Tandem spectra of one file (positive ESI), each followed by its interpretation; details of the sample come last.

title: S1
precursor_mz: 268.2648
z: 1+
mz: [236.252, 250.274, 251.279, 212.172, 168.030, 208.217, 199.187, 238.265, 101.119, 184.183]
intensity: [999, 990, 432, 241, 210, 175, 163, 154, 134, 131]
Ion formula probably C17H34NO+. Some main peaks are unassigned, so the spectrum may be mixed. It comes off at 393 s.

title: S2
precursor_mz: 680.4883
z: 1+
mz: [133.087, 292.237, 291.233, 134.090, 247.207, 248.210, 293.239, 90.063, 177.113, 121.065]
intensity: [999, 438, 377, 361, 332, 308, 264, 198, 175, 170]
Likely formula C35H64O11 ([M+NH4]+, ion C35H68NO11+). The selected precursor is its M+2 isotope peak. (p = 0.77). It comes off at 398 s.

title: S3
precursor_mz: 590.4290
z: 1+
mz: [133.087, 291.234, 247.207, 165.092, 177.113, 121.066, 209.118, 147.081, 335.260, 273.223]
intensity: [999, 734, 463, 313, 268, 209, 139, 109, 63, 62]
Tentatively CCCCCCCCCc1ccc(OCCOCCOCCOCCOCCOCCOCCOCCO)cc1 or a related isomer (C31H56O9, [M+NH4]+). (p = 0.52). It comes off at 404 s.
Peak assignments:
- m/z 121.066 C8H9O+
- m/z 147.081 C10H11O+
- m/z 165.092 C10H13O2+
- m/z 209.118 C12H17O3+
- m/z 247.207 C17H27O+
- m/z 273.223 C19H29O+
- m/z 291.234 C19H31O2+
Candidates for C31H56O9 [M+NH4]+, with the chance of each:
- CCCCCCCCCc1ccc(OCCOCCOCCOCCOCCOCCOCCOCCO)cc1, p=0.32
- CCCCCCC(C)(C)c1ccc(OCCOCCOCCOCCOCCOCCOCCOCCO)cc1, p=0.06
- CCC(C)CCC(CC)c1ccc(OCCOCCOCCOCCOCCOCCOCCOCCO)cc1, p=0.04
- CCCCC(CCCC)c1ccc(OCCOCCOCCOCCOCCOCCOCCOCCO)cc1, p=0.04
- CCCCCC(C)(CC)c1ccc(OCCOCCOCCOCCOCCOCCOCCOCCO)cc1, p=0.03
- other, p=0.51

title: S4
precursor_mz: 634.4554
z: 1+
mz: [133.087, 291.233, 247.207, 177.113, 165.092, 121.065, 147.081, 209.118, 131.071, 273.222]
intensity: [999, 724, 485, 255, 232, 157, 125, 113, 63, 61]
Tentatively Nonoxynol-9, CCCCCCCCCc1ccc(OCCOCCOCCOCCOCCOCCOCCOCCOCCO)cc1 (C33H60O10, [M+NH4]+). (p = 0.52). It comes off at 404 s.
Peak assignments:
- m/z 121.065 C8H9O+
- m/z 131.071 C6H11O3+
- m/z 133.087 C6H13O3+
- m/z 147.081 C10H11O+
- m/z 165.092 C10H13O2+
- m/z 177.113 C8H17O4+
- m/z 209.118 C12H17O3+
- m/z 247.207 C17H27O+
- m/z 273.222 C19H29O+
- m/z 291.233 C19H31O2+
Candidates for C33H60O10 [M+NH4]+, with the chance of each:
- Nonoxynol-9, CCCCCCCCCc1ccc(OCCOCCOCCOCCOCCOCCOCCOCCOCCO)cc1, p=0.52
- CCC(C)CCC(CC)c1ccc(OCCOCCOCCOCCOCCOCCOCCOCCOCCO)cc1, p=0.07
- CCC(C)CC(C)(CC)c1ccc(OCCOCCOCCOCCOCCOCCOCCOCCOCCO)cc1, p=0.06
- CCCCCCC(C)(C)c1ccc(OCCOCCOCCOCCOCCOCCOCCOCCOCCO)cc1, p=0.05
- other, p=0.30

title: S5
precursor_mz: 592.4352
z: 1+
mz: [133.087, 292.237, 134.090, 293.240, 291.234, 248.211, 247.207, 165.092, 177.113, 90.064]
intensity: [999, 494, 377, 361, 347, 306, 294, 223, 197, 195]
Ion formula probably C31H60NO9+. The selected precursor is its M+2 isotope peak. It comes off at 405 s.

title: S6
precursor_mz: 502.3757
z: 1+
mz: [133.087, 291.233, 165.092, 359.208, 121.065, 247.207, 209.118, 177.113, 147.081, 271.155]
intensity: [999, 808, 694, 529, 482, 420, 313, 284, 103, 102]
Tentatively CCCCCCCCCc1ccc(OCCOCCOCCOCCOCCOCCO)cc1 or a related isomer (C27H48O7, [M+NH4]+). (p = 0.52). It comes off at 407 s.
Peak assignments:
- m/z 121.065 C8H9O+
- m/z 147.081 C10H11O+
- m/z 165.092 C10H13O2+
- m/z 209.118 C12H17O3+
- m/z 247.207 C17H27O+
- m/z 271.155 C14H23O5+
- m/z 359.208 C18H31O7+
Candidates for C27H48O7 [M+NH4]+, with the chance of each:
- CCCCCCCCCc1ccc(OCCOCCOCCOCCOCCOCCO)cc1, p=0.37
- CCCCCCC(C)(C)c1ccc(OCCOCCOCCOCCOCCOCCO)cc1, p=0.29
- CCC(C)CCC(CC)c1ccc(OCCOCCOCCOCCOCCOCCO)cc1, p=0.04
- other, p=0.30

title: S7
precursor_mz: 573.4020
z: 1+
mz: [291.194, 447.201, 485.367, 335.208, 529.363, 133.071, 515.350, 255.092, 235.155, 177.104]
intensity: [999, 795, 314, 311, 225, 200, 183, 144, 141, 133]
Ion formula probably C31H57O9+. This scan alone may not settle the call. It comes off at 407 s.

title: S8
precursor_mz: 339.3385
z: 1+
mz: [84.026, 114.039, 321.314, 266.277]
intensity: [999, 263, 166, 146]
The ion is C21H43N2O+. This scan alone may not settle the call. Some main peaks are unassigned, so the spectrum may be mixed. It comes off at 409 s.

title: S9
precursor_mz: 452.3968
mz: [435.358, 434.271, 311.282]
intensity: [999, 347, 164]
The ion is C24H54NO6+. This scan alone may not settle the call. It comes off at 411 s.

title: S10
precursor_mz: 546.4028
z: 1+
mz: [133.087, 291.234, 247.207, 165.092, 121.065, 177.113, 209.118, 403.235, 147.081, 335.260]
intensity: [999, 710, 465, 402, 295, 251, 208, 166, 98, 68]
Tentatively CCCCCCCCCc1ccc(OCCOCCOCCOCCOCCOCCOCCO)cc1 or a related isomer (C29H52O8, [M+NH4]+). (p = 0.51). It comes off at 411 s.
Peak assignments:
- m/z 121.065 C8H9O+
- m/z 147.081 C10H11O+
- m/z 165.092 C10H13O2+
- m/z 209.118 C12H17O3+
- m/z 247.207 C17H27O+
- m/z 291.234 C19H31O2+
- m/z 403.235 C20H35O8+
Candidates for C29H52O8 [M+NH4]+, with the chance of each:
- CCCCCCCCCc1ccc(OCCOCCOCCOCCOCCOCCOCCO)cc1, p=0.21
- CCCCCCC(C)(C)c1ccc(OCCOCCOCCOCCOCCOCCOCCO)cc1, p=0.17
- other, p=0.62

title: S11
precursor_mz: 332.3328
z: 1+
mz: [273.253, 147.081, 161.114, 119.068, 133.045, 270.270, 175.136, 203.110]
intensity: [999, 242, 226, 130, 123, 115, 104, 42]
The ion is C23H42N+. This scan alone may not settle the call. Some main peaks are unassigned, so the spectrum may be mixed. It comes off at 413 s.

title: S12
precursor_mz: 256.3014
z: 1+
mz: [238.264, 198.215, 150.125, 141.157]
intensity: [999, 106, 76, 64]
Ion formula probably C17H38N+. This scan alone may not settle the call. It comes off at 417 s.

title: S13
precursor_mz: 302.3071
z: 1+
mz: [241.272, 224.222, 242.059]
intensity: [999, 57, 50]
Ion formula probably C18H40NO2+. Some main peaks are unassigned, so the spectrum may be mixed. It comes off at 418 s.

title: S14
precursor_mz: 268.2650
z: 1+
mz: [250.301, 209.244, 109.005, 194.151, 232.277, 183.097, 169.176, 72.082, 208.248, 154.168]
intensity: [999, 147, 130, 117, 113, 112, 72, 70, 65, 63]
Ion formula probably C17H34NO+. This scan alone may not settle the call. Some main peaks are unassigned, so the spectrum may be mixed. It comes off at 422 s.

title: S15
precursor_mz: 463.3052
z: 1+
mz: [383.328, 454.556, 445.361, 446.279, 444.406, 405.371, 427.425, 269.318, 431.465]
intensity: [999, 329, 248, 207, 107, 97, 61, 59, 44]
The ion is C25H44NaO6+. This ion alone may not settle the call. It comes off at 424 s.

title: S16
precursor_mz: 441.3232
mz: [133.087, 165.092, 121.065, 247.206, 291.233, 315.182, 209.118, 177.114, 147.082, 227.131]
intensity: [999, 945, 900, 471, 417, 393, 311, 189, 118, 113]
Tentatively CCCCCCCCCc1ccc(OCCOCCOCCOCCOCCO)cc1 or a related isomer (C25H44O6, [M+H]+). (p = 0.52). It comes off at 427 s.
Peak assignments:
- m/z 121.065 C8H9O+
- m/z 147.082 C10H11O+
- m/z 165.092 C10H13O2+
- m/z 209.118 C12H17O3+
- m/z 247.206 C17H27O+
- m/z 291.233 C19H31O2+
- m/z 315.182 C16H27O6+
Candidates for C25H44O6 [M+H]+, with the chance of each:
- CCCCCCCCCc1ccc(OCCOCCOCCOCCOCCO)cc1, p=0.21
- CCCCCCC(C)(C)c1ccc(OCCOCCOCCOCCOCCO)cc1, p=0.09
- CCC(C)CCC(CC)c1ccc(OCCOCCOCCOCCOCCO)cc1, p=0.04
- other, p=0.66

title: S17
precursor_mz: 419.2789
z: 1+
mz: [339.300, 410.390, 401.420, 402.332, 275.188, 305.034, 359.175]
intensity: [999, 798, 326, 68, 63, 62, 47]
The ion is C23H40NaO5+. This ion alone may not settle the call. Some main peaks are unassigned, so the spectrum may be mixed. It comes off at 432 s.

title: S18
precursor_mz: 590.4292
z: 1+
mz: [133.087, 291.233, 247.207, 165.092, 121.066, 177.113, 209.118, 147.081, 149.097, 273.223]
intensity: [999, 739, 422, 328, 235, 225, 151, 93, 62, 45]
Tentatively CCCCCCCCCc1ccc(OCCOCCOCCOCCOCCOCCOCCOCCO)cc1 or a related isomer (C31H56O9, [M+NH4]+). (p = 0.52). It comes off at 435 s.
Peak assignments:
- m/z 121.066 C8H9O+
- m/z 147.081 C10H11O+
- m/z 149.097 C10H13O+
- m/z 165.092 C10H13O2+
- m/z 209.118 C12H17O3+
- m/z 247.207 C17H27O+
- m/z 273.223 C19H29O+
- m/z 291.233 C19H31O2+
Candidates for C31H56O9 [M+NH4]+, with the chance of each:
- CCCCCCCCCc1ccc(OCCOCCOCCOCCOCCOCCOCCOCCO)cc1, p=0.32
- CCCCCCC(C)(C)c1ccc(OCCOCCOCCOCCOCCOCCOCCOCCO)cc1, p=0.06
- CCC(C)CCC(CC)c1ccc(OCCOCCOCCOCCOCCOCCOCCOCCO)cc1, p=0.04
- CCCCC(CCCC)c1ccc(OCCOCCOCCOCCOCCOCCOCCOCCO)cc1, p=0.04
- CCCCCC(C)(CC)c1ccc(OCCOCCOCCOCCOCCOCCOCCOCCO)cc1, p=0.03
- other, p=0.51

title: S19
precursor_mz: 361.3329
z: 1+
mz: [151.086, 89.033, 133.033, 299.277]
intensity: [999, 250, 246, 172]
The ion is C21H45O4+. This scan alone may not settle the call. Some main peaks are unassigned, so the spectrum may be mixed. It comes off at 437 s.

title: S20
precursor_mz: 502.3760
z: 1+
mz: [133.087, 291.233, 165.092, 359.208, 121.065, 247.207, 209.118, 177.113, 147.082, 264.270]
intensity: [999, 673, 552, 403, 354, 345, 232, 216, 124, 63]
Tentatively CCCCCCCCCc1ccc(OCCOCCOCCOCCOCCOCCO)cc1 or a related isomer (C27H48O7, [M+NH4]+). Class: Benzene and substituted derivatives. (p = 0.51). It comes off at 437 s.
Peak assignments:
- m/z 121.065 C8H9O+
- m/z 147.082 C10H11O+
- m/z 165.092 C10H13O2+
- m/z 209.118 C12H17O3+
- m/z 247.207 C17H27O+
- m/z 264.270 C18H34N+
- m/z 359.208 C18H31O7+
Candidates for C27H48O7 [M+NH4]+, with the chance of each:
- CCCCCCCCCc1ccc(OCCOCCOCCOCCOCCOCCO)cc1, p=0.37
- CCCCCCC(C)(C)c1ccc(OCCOCCOCCOCCOCCOCCO)cc1, p=0.29
- CCC(C)CCC(CC)c1ccc(OCCOCCOCCOCCOCCOCCO)cc1, p=0.04
- other, p=0.30

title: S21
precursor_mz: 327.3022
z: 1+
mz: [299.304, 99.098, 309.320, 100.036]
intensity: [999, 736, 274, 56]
Ion formula probably C19H39N2O2+. This scan alone may not settle the call. Some main peaks are unassigned, so the spectrum may be mixed. It comes off at 439 s.

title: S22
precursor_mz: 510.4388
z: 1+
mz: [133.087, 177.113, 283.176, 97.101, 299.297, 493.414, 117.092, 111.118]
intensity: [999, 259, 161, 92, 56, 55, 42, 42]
Tentatively CCCCCCCCCCCCCCCOCCOCCOCCOCCOCCOCCO or a related isomer (C27H56O7, [M+NH4]+). Class: Organooxygen compounds. (p = 0.52). It comes off at 442 s.
Peak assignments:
- m/z 97.101 C7H13+
- m/z 111.118 C8H15+
- m/z 117.092 C6H13O2+
- m/z 283.176 C12H27O7+
- m/z 493.414 C27H57O7+ (NH3 lost)
Candidates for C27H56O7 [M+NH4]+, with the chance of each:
- CCCCCCCCCCCCCCCOCCOCCOCCOCCOCCOCCO, p=0.26
- other, p=0.74

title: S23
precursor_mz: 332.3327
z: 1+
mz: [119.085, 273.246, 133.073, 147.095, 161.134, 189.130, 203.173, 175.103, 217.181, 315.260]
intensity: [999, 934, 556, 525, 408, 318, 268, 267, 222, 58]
Ion formula probably C23H42N+. It comes off at 443 s.

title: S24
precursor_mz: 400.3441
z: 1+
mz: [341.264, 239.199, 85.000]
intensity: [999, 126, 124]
The ion is C23H46NO4+. Some main peaks are unassigned, so the spectrum may be mixed. It comes off at 445 s.

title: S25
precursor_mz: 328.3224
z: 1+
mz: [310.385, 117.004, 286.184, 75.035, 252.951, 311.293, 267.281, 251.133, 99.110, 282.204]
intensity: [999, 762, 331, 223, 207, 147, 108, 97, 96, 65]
Ion formula probably C20H42NO2+. Some main peaks are unassigned, so the spectrum may be mixed. It comes off at 450 s.

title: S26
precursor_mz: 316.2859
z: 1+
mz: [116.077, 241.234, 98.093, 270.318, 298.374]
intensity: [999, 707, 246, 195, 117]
Ion formula probably C18H38NO3+. Some main peaks are unassigned, so the spectrum may be mixed. It comes off at 450 s.

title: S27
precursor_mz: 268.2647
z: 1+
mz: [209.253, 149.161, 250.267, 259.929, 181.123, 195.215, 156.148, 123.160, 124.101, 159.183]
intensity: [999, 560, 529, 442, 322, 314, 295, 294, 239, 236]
Ion formula probably C17H34NO+. This scan alone may not settle the call. Some main peaks are unassigned, so the spectrum may be mixed. It comes off at 451 s.

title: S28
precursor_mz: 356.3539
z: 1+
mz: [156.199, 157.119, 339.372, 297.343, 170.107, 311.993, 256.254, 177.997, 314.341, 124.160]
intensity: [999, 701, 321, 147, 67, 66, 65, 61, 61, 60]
Ion formula probably C22H46NO2+. Some main peaks are unassigned, so the spectrum may be mixed. It comes off at 452 s.

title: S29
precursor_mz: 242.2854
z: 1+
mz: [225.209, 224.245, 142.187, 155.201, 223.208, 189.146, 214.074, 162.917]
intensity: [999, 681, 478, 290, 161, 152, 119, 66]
The ion is C16H36N+. Some main peaks are unassigned, so the spectrum may be mixed. It comes off at 458 s.

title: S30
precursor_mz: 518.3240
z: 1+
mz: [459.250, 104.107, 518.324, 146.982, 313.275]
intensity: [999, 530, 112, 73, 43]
Likely the lipid LPC 16:0 (C24H50NO7P, [M+Na]+). (p = 0.73). It comes off at 461 s.
Peak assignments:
- m/z 104.107 C5H14NO+
- m/z 146.982 C2H5NaO4P+
- m/z 313.275 C19H37O3+
- m/z 459.250 C21H41NaO7P+ (C3H9N lost)
- m/z 518.324 precursor

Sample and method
Organism: Homo sapiens
MS platform: LTQ Orbitrap Velos
Preparation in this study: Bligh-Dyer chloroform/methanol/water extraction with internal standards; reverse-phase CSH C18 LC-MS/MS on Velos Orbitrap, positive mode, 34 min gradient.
This injection: strain: HEK293T; time: 48 h; treatment: viral protein NSP7 plasmid; material: cells
Data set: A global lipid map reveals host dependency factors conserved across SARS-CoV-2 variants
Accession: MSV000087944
